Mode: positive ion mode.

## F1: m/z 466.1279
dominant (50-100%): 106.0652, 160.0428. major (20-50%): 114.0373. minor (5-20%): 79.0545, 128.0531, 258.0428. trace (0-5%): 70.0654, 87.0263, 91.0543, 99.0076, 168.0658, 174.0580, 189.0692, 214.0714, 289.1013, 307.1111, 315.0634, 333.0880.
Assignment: Candidate ion formulas, none certain: C20H24N3O8S+ (100% of fragment height). If right, neutral C20H23N3O8S, [M+H]+. If C20H24N3O8S+: peaks explained: 258.0428 C10H12NO5S+, 160.0428 C6H10NO2S+, 128.0531 C6H10NS+, 114.0373 C5H8NS+, 106.0652 C7H8N+, 79.0545 C6H7+. Retention time: 10.1 min.

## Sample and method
Sample origin: Ampelomyces
Instrument: Q Exactive
Study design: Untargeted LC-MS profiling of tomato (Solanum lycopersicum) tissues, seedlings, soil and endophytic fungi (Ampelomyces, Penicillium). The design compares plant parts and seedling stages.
Run details: extract: methanol-water (1:1); time: 1 month; material: fungal Filtrate; method: Scherzo column, positive ESI, Q Exactive
Data set: Tomato Endophyte Positive Mode
Tags: Tomato, Endophyte
